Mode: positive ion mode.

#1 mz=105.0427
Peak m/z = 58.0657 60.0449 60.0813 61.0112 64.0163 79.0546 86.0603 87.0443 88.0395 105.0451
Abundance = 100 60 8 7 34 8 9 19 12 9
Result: Composition C4H6N2Na+; not identified further. Another ion of the same compound would help confirm this. Some main peaks are unassigned, so the spectrum may be mixed. Elutes at 4.3 min.

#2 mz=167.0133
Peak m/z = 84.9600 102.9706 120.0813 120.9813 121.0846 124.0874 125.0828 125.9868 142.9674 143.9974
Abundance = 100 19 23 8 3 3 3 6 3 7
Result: Likely calcium adduct ion: CaC5H7N2O2+. Confidence 0.86. Elutes at 4.3 min.

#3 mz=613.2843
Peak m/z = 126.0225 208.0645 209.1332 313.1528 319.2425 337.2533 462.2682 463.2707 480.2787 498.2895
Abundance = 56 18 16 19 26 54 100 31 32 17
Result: Composition C26H49N2O10S2+; not identified further. Likely class: Steroids and steroid derivatives. Confidence 0.99. Elutes at 4.3 min.
Fragment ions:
- 208.0645 C7H14NO4S+
- 126.0225 C2H8NO3S+

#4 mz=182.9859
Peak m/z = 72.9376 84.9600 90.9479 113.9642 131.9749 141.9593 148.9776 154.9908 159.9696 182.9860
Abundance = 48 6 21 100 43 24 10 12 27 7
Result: Likely inorganic or metal-containing ion. Confidence 0.80. Elutes at 4.3 min.

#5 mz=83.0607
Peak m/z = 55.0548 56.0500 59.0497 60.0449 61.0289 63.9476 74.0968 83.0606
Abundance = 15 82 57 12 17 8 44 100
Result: [M+H]+ of C4H6N2; best candidate, uncertain: Fomepizole, Cc1cn[nH]c1. Elutes at 4.3 min.

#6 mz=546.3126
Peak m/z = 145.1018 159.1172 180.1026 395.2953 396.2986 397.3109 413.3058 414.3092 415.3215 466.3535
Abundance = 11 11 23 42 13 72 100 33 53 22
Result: Tentative composition C27H48NO8S+. This scan alone may not settle the call. Elutes at 4.3 min.

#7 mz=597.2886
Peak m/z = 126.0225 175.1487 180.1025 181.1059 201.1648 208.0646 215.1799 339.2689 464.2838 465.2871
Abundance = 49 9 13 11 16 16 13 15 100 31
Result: Composition C26H49N2O9S2+; not identified further. Likely class: Steroids and steroid derivatives. Confidence 0.99. Elutes at 4.4 min.
Fragment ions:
- 339.2689 C24H35O+
- 215.1799 C16H23+
- 208.0646 C7H14NO4S+
- 201.1648 C15H21+
- 181.1059 C11H17S+
- 180.1025 C10H14NO2+
- 175.1487 C13H19+
- 126.0225 C2H8NO3S+

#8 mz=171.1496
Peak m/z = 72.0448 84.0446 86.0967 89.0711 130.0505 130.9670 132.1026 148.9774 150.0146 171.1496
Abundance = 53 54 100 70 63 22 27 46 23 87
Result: Tentative composition C9H19N2O+. Confidence 0.66. Elutes at 4.4 min.
Fragment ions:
- 171.1496 precursor
- 89.0711 C3H9N2O+ loss of C6H10
- 86.0967 C5H12N+ loss of C4H7NO
- 84.0446 C4H6NO+ loss of C5H13N
- 72.0448 C3H6NO+ loss of C6H13N
Possible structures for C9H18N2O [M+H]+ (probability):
- 0.37 3-Cyclohexyl-1,1-dimethylurea, CN(C)C(=O)NC1CCCCC1
- 0.63 something else

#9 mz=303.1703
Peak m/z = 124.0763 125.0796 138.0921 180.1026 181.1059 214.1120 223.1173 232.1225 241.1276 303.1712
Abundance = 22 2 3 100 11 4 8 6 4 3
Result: Tentative composition C17H23N2O3+. This scan alone may not settle the call. Confidence 0.72. Elutes at 4.4 min.
Fragment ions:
- 303.1712 precursor
- 180.1026 C10H14NO2+ loss of C7H9NO
- 124.0763 C7H10NO+ loss of C10H13NO2

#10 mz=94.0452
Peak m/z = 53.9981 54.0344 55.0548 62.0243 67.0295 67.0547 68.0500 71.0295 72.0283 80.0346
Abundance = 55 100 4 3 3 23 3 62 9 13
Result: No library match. Formula: undetermined. Elutes at 4.4 min.

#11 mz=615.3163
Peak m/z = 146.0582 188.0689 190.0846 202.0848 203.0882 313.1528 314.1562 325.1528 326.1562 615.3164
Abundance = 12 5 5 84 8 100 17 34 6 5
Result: [M+Na]+ of C33H44N4O6, probably Urobilinogen, CCC1=C(C)C(Cc2[nH]c(Cc3[nH]c(CC4NC(=O)C(C)=C4CC)c(C)c3CCC(=O)O)c(CCC(=O)O)c2C)NC1=O. Likely class: Tetrapyrroles and derivatives. Confidence 0.73. Elutes at 4.4 min.
Fragment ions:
- 615.3164 precursor
- 202.0848 C10H13NNaO2+
- 190.0846 C9H13NNaO2+
- 188.0689 C9H11NNaO2+
- 146.0582 C7H9NNaO+
Possible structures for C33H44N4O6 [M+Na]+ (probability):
- 0.73 Urobilinogen, CCC1=C(C)C(Cc2[nH]c(Cc3[nH]c(CC4NC(=O)C(C)=C4CC)c(C)c3CCC(=O)O)c(CCC(=O)O)c2C)NC1=O
- 0.08 CCC1=C(C)C(Cc2[nH]c(Cc3[nH]c(CC4NC(=O)C(CC)=C4C)c(C)c3CCC(=O)O)c(CCC(=O)O)c2C)NC1=O
- 0.19 something else

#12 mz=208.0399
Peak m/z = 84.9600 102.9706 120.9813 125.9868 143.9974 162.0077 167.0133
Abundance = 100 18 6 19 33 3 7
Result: Likely calcium adduct ion: CaC7H10N3O2+. Confidence 0.80. Elutes at 4.4 min.

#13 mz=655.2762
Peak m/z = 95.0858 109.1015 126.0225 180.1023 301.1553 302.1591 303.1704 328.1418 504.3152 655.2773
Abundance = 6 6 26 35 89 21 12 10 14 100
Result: Tentative composition C36H39N4O8+. This scan alone may not settle the call. Confidence 0.68. Elutes at 4.4 min.
Fragment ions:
- 655.2773 precursor
- 328.1418 C18H20N2O4+•
- 303.1704 C17H23N2O3+
- 301.1553 C17H21N2O3+
- 180.1023 C10H14NO2+
- 109.1015 C8H13+
- 95.0858 C7H11+

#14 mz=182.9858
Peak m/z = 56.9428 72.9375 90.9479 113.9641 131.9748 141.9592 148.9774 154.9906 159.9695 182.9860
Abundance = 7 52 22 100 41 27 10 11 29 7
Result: Likely inorganic or metal-containing ion. Confidence 0.80. Elutes at 4.5 min.

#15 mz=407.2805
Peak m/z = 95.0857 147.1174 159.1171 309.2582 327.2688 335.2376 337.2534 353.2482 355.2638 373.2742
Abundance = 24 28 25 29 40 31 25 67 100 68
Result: Composition C24H39O5+; not identified further. Likely class: Steroids and steroid derivatives. Confidence 1.00. Elutes at 4.5 min.
Fragment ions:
- 353.2482 C24H33O2+ loss of 3 H2O
- 335.2376 C24H31O+ loss of H8O4
- 327.2688 C23H35O+ loss of CH4O4
- 309.2582 C23H33+ loss of CH6O5
- 159.1171 C12H15+
- 147.1174 C11H15+
- 95.0857 C7H11+

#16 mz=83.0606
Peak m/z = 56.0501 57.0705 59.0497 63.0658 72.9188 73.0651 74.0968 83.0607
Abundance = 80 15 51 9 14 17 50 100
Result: [M+H]+ of C4H6N2; best candidate, uncertain: Fomepizole, Cc1cn[nH]c1. Elutes at 4.5 min.

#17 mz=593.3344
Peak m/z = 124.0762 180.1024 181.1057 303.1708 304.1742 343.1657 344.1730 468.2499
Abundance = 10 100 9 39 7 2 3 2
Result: [M+H]+ of C33H44N4O6; best candidate, uncertain: Urobilinogen, CCC1=C(C)C(Cc2[nH]c(Cc3[nH]c(CC4NC(=O)C(C)=C4CC)c(C)c3CCC(=O)O)c(CCC(=O)O)c2C)NC1=O. Likely class: Tetrapyrroles and derivatives. Confidence 0.65. Elutes at 4.5 min.
Fragment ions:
- 303.1708 C17H23N2O3+
- 180.1024 C10H14NO2+
- 124.0762 C7H10NO+
Possible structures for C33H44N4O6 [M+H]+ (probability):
- 0.65 Urobilinogen, CCC1=C(C)C(Cc2[nH]c(Cc3[nH]c(CC4NC(=O)C(C)=C4CC)c(C)c3CCC(=O)O)c(CCC(=O)O)c2C)NC1=O
- 0.06 CCC1=C(C)C(Cc2[nH]c(Cc3[nH]c(CC4NC(=O)C(CC)=C4C)c(C)c3CCC(=O)O)c(CCC(=O)O)c2C)NC1=O
- 0.29 something else

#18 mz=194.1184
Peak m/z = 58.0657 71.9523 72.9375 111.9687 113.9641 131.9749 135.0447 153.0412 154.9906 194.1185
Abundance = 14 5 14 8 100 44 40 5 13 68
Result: Tentative composition C11H16NO2+. This scan alone may not settle the call. Some main peaks are unassigned, so the spectrum may be mixed. Elutes at 4.5 min.

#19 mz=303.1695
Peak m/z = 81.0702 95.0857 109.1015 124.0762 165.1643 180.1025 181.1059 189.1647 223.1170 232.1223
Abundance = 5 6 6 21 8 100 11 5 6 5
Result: Tentative composition C17H23N2O3+. Confidence 0.53. Elutes at 4.6 min.
Fragment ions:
- 189.1647 C14H21+ loss of C3H2N2O3
- 180.1025 C10H14NO2+ loss of C7H9NO
- 124.0762 C7H10NO+ loss of C10H13NO2
- 109.1015 C8H13+ loss of C9H10N2O3
- 95.0857 C7H11+
- 81.0702 C6H9+

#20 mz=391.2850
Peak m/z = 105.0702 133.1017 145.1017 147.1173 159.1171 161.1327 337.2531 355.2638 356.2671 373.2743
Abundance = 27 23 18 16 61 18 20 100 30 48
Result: [M+H-H2O]+ of C24H40O5; probably cholic acid, CC(CCC(=O)O)C1CCC2C3C(O)CC4CC(O)CCC4(C)C3CC(O)C12C or a near isomer. Confidence 0.74. Elutes at 4.6 min.
Fragment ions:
- 373.2743 C24H37O3+ loss of H2O
- 355.2638 C24H35O2+ loss of 2 H2O
- 337.2531 C24H33O+ loss of 3 H2O
- 161.1327 C12H17+
- 159.1171 C12H15+
- 147.1173 C11H15+
- 145.1017 C11H13+
- 133.1017 C10H13+
- 105.0702 C8H9+
Possible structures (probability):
- 0.35 cholic acid, CC(CCC(=O)O)C1CCC2C3C(O)CC4CC(O)CCC4(C)C3CC(O)C12C as [M+H-H2O]+
- 0.04 CC(CCC(=O)O)C1CCC2C3CCC4CC(O)CCC4(C)C34OC4CC12C as [M+H]+
- 0.04 3beta-Hydroxy-11-oxo-5beta-cholan-24-oic Acid, CC(CCC(=O)O)C1CCC2C3CCC4CC(O)CCC4(C)C3C(=O)CC12C as [M+H]+
- 0.04 CC(CCC(=O)O)C1CCC2C3C(O)CC4CC(O)CCC4(C)C3C(O)CC12C as [M+H-H2O]+
- 0.04 3alpha,12alpha,15alpha-Trihydroxy-5beta-cholan-24-oic Acid, CC(CCC(=O)O)C1CC(O)C2C3CCC4CC(O)CCC4(C)C3CC(O)C12C as [M+H-H2O]+
- 0.49 something else

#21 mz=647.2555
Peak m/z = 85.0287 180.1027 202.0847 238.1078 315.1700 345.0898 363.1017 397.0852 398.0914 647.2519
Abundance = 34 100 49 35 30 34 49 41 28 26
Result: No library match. Formula: undetermined. By mass alone: 85.0287 C4H5O2+. Elutes at 4.6 min.

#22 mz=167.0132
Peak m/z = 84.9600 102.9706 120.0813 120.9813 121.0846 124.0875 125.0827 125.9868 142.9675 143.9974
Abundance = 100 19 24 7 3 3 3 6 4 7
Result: Likely calcium adduct ion: CaC5H7N2O2+. Confidence 0.86. Elutes at 4.6 min.

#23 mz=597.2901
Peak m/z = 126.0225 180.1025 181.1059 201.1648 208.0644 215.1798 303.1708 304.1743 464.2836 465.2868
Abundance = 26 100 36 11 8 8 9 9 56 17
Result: [M+NH4]+ of C26H45NO9S2; probably Taurochenodeoxycholic acid 3-sulfate, CC(CCC(=O)NCCS(=O)(=O)O)C1CCC2C3C(O)CC4CC(OS(=O)(=O)O)CCC4(C)C3CCC12C or a near isomer. Confidence 0.80. Elutes at 4.7 min.
Fragment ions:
- 304.1743 C18H26NOS+
- 303.1708 C17H23N2O3+
- 215.1798 C16H23+
- 208.0644 C7H14NO4S+
- 201.1648 C15H21+
- 180.1025 C10H14NO2+
- 126.0225 C2H8NO3S+
Possible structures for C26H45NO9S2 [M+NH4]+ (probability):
- 0.44 Taurochenodeoxycholic acid 3-sulfate, CC(CCC(=O)NCCS(=O)(=O)O)C1CCC2C3C(O)CC4CC(OS(=O)(=O)O)CCC4(C)C3CCC12C
- 0.08 Taurochenodeoxycholic acid 7-sulfate, CC(CCC(=O)NCCS(=O)(=O)O)C1CCC2C3C(OS(=O)(=O)O)CC4CC(O)CCC4(C)C3CCC12C
- 0.07 taurodeoxycholic acid 3-sulfate, CC(CCC(=O)NCCS(=O)(=O)O)C1CCC2C3CCC4CC(OS(=O)(=O)O)CCC4(C)C3CC(O)C12C
- 0.41 something else

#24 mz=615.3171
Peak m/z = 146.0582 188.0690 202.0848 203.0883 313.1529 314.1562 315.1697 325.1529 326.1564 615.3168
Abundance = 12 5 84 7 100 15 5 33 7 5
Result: [M+Na]+ of C33H44N4O6, probably Urobilinogen, CCC1=C(C)C(Cc2[nH]c(Cc3[nH]c(CC4NC(=O)C(C)=C4CC)c(C)c3CCC(=O)O)c(CCC(=O)O)c2C)NC1=O. Likely class: Tetrapyrroles and derivatives. Confidence 0.73. Elutes at 4.8 min.
Fragment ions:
- 615.3168 precursor
- 315.1697 C16H24N2NaO3+
- 202.0848 C10H13NNaO2+
- 188.0690 C9H11NNaO2+
- 146.0582 C7H9NNaO+
Possible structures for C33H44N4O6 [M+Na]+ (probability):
- 0.73 Urobilinogen, CCC1=C(C)C(Cc2[nH]c(Cc3[nH]c(CC4NC(=O)C(C)=C4CC)c(C)c3CCC(=O)O)c(CCC(=O)O)c2C)NC1=O
- 0.08 CCC1=C(C)C(Cc2[nH]c(Cc3[nH]c(CC4NC(=O)C(CC)=C4C)c(C)c3CCC(=O)O)c(CCC(=O)O)c2C)NC1=O
- 0.19 something else

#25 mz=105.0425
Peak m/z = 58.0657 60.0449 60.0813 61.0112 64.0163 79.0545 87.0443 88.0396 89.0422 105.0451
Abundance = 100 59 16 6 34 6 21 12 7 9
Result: Composition C4H6N2Na+; not identified further. Another ion of the same compound would help confirm this. Some main peaks are unassigned, so the spectrum may be mixed. Elutes at 4.8 min.

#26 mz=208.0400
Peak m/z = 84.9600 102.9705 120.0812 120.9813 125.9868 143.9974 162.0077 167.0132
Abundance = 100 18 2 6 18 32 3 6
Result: Likely calcium adduct ion: CaC7H10N3O2+. Confidence 0.80. Elutes at 4.8 min.

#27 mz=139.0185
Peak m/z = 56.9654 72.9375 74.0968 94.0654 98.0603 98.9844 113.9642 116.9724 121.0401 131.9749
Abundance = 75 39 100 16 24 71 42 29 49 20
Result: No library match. Formula: undetermined. Elutes at 4.8 min.

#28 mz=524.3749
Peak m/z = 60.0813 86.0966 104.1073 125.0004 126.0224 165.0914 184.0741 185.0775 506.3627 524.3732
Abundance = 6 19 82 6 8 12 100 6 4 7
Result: Composition C26H55NO7P+; not identified further. Likely class: Glycerophospholipids. Confidence 1.00. Elutes at 4.8 min.
Fragment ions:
- 524.3732 precursor
- 506.3627 C26H53NO6P+ loss of H2O
- 184.0741 C5H15NO4P+
- 165.0914 C10H13O2+
- 125.0004 C2H6O4P+
- 104.1073 C5H14NO+
- 86.0966 C5H12N+
- 60.0813 C3H10N+

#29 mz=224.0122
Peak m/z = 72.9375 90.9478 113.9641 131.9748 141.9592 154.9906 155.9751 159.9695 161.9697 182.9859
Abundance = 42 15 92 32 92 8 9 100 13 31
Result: Likely inorganic or metal-containing ion. Confidence 0.80. Elutes at 4.8 min.

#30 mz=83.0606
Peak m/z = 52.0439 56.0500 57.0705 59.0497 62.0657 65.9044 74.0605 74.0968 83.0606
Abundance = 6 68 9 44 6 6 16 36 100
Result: [M+H]+ of C4H6N2; best candidate, uncertain: Fomepizole, Cc1cn[nH]c1. Elutes at 4.9 min.

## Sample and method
Organism: Mus musculus
MS platform: Q-Exactive
Study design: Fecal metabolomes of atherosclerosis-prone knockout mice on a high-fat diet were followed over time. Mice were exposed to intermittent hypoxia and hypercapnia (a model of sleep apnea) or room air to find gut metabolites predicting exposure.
This injection: material: feces
Title: assorted dataset
